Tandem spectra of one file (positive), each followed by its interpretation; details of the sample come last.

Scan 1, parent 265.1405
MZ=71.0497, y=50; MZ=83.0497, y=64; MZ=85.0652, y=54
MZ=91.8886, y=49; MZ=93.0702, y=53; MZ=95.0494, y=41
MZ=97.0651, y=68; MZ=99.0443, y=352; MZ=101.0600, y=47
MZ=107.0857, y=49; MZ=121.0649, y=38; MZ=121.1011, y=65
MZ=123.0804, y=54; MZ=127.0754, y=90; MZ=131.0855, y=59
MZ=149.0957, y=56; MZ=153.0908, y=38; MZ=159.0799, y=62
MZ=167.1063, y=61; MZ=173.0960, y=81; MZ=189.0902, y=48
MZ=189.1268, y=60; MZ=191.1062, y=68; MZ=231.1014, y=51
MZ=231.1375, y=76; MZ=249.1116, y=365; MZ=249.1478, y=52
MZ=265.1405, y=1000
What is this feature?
Composition C13H22NaO4+; not identified further. Another ion of the same compound would help confirm this. It comes off at 167 s.

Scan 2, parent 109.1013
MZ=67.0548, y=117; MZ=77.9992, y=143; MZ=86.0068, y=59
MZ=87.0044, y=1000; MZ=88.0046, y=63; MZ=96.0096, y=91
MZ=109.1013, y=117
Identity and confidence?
Composition C8H13+; not identified further. This scan alone may not settle the call. Some main peaks are unassigned, so the spectrum may be mixed. It comes off at 169 s.

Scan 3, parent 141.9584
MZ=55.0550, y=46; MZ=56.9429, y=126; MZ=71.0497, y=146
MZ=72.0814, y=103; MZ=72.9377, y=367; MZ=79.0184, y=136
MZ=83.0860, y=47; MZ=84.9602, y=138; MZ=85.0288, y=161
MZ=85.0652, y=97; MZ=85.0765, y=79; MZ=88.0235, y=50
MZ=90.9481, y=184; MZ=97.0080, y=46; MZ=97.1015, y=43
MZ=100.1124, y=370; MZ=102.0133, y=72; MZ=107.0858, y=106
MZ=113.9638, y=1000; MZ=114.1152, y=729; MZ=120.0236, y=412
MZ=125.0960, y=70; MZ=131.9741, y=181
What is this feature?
Likely inorganic or metal-containing ion. It comes off at 172 s.

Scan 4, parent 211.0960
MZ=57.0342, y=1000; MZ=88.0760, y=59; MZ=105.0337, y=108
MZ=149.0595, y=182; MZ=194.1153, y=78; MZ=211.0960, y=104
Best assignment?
C11H15O4+; most likely C11H14O4 as [M+H]+. No structure assigned. It comes off at 176 s.

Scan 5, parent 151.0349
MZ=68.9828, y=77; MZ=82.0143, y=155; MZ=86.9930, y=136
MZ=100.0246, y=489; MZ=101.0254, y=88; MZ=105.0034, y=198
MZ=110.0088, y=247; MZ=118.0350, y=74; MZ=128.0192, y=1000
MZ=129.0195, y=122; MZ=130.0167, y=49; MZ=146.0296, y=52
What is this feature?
Probably not a sample metabolite as such: magnesium adduct ion, MgC5H7N2O2+. It comes off at 176 s.

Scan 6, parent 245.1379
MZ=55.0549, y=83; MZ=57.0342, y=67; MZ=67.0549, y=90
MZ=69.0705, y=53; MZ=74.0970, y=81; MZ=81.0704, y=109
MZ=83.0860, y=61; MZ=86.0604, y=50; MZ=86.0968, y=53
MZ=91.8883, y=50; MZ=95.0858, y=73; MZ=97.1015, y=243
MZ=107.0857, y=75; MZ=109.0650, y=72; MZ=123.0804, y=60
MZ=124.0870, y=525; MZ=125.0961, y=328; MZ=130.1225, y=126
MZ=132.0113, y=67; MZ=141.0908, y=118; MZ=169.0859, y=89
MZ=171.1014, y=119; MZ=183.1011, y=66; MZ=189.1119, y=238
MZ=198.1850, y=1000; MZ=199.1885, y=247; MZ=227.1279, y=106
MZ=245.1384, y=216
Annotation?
Peaks explained: 189.1119 C9H17O4+, 125.0961 C8H13O+, 97.1015 C7H13+. Composition C12H21O5+; not identified further. It comes off at 177 s.

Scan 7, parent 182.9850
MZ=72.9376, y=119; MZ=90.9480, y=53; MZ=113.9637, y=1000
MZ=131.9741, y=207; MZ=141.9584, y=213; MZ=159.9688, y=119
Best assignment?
Likely inorganic or metal-containing ion. It comes off at 179 s.

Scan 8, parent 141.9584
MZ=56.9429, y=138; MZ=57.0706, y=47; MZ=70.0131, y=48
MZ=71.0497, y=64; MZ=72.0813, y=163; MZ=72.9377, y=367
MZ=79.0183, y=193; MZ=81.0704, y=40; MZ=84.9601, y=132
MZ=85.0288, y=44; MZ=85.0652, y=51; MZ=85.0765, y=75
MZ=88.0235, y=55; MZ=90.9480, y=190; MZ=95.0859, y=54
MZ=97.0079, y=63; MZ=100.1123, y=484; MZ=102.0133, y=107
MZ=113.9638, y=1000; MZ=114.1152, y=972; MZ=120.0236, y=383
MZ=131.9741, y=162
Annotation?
Likely inorganic or metal-containing ion. It comes off at 184 s.

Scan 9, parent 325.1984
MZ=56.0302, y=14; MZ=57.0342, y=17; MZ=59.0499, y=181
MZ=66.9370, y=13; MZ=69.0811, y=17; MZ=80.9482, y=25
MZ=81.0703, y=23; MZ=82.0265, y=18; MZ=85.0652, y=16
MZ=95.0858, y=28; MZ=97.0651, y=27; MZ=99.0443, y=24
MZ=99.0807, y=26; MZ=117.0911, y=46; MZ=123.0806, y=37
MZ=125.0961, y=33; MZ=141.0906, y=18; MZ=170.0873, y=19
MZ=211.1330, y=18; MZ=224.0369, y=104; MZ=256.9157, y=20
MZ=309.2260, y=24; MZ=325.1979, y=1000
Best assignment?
C16H30NaO5+; most likely C16H30O5 as [M+Na]+. No structure assigned. Another ion of the same compound would help confirm this. It comes off at 185 s.

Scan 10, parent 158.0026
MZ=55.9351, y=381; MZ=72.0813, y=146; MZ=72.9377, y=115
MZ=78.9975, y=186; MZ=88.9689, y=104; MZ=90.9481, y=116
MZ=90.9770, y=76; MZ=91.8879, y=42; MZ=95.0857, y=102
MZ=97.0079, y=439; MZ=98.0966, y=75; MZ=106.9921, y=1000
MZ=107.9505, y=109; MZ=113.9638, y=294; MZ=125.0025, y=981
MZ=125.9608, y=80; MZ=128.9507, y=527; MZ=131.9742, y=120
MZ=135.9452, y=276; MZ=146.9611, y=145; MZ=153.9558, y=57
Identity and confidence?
Not annotated. It comes off at 194 s.

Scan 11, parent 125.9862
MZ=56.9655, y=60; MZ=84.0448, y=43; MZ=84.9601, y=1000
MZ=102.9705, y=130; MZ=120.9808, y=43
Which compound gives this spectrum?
Probably not a sample metabolite as such: calcium adduct ion, CaC3H4NO2+. It comes off at 196 s.

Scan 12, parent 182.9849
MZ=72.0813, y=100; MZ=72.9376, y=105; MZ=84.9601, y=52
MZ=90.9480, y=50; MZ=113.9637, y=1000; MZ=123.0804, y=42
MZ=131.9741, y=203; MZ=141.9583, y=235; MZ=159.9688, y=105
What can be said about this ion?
Likely inorganic or metal-containing ion. It comes off at 197 s.

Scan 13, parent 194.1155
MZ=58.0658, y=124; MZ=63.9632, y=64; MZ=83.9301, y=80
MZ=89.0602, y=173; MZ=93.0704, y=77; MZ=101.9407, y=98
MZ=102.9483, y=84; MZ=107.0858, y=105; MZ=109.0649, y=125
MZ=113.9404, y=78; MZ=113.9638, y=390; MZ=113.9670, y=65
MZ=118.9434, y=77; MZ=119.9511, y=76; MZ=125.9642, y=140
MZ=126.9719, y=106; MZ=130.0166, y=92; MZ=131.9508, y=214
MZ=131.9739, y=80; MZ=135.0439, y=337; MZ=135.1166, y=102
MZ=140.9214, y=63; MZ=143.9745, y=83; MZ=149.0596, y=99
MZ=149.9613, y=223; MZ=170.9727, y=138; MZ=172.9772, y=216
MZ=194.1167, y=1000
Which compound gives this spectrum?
Likely inorganic or metal-containing ion. This scan alone may not settle the call. It comes off at 199 s.

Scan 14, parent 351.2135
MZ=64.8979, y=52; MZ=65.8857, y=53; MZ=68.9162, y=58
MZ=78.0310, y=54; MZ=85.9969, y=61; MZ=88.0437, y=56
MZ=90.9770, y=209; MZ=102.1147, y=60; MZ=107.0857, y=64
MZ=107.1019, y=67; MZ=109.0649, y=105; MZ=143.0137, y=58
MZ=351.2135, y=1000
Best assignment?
Best ion formula, uncertain: C18H32NaO5+. Another ion of the same compound would help confirm this. It comes off at 201 s.

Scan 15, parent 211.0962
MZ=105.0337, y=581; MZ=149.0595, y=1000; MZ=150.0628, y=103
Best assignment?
Likely 2-(2-Hydroxyethoxy)ethyl benzoate, O=C(OCCOCCO)c1ccccc1 (C11H14O4, [M+H]+). Class: Benzene and substituted derivatives. It comes off at 201 s.
Candidates for C11H14O4 [M+H]+, with the chance of each: 2-(2-Hydroxyethoxy)ethyl benzoate, O=C(OCCOCCO)c1ccccc1: 0.76; other: 0.24

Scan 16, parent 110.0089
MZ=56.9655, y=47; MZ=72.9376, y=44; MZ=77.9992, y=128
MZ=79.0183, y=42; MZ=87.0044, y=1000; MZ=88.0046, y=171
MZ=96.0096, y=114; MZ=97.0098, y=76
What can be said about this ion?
Probably not a sample metabolite as such: magnesium adduct ion, MgC3H4NO2+. It comes off at 202 s.

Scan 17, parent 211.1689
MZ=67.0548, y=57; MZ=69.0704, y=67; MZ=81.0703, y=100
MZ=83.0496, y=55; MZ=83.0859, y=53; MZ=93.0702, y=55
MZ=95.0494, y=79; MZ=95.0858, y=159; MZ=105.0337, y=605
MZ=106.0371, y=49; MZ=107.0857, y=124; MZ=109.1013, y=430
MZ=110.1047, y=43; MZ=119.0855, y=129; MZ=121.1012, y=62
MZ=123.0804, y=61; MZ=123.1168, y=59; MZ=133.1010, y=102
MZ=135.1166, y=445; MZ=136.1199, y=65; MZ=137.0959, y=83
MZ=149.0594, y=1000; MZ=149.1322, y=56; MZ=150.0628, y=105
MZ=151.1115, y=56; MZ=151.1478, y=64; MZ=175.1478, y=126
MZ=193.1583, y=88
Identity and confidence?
Peaks explained: 175.1478 C13H19+, 135.1166 C10H15+, 133.1010 C10H13+, 109.1013 C8H13+, 107.0857 C8H11+, 95.0858 C7H11+. C13H23O2+; most likely C13H22O2 as [M+H]+. No structure assigned. It comes off at 205 s.

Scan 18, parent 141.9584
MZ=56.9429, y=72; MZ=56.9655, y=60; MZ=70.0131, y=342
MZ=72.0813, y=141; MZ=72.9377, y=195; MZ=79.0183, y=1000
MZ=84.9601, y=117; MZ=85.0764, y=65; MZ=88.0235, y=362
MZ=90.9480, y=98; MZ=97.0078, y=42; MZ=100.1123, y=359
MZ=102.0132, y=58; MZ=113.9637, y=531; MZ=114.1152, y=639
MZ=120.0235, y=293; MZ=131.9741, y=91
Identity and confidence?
Probably not a sample metabolite as such: iron adduct ion, FeC3H4NO2+. This scan alone may not settle the call. It comes off at 206 s.

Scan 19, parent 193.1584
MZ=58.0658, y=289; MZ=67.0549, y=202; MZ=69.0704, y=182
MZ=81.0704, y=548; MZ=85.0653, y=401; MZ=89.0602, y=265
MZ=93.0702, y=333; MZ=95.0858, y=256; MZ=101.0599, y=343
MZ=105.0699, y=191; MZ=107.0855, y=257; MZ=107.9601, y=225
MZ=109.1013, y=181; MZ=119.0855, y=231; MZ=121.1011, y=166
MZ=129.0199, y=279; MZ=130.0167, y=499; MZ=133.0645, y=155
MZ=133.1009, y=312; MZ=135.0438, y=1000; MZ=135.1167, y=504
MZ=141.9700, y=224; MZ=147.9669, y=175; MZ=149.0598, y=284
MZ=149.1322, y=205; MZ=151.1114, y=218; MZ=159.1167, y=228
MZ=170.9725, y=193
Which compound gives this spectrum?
Fragments: 135.1167 C10H15+, 133.1009 C10H13+, 107.0855 C8H11+, 93.0702 C7H9+, 85.0653 C5H9O+, 81.0704 C6H9+. Composition C13H21O+; not identified further. It comes off at 207 s.
Candidates for C13H20O [M+H]+, with the chance of each: beta-ionone, CC(=O)C=CC1=C(C)CCCC1(C)C: 0.10; other: 0.90

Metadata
Organism: Homo sapiens
Mass spectrometer: Q Exactive
Study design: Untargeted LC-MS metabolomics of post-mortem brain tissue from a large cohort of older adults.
Sample metadata: material: brain tissue
Data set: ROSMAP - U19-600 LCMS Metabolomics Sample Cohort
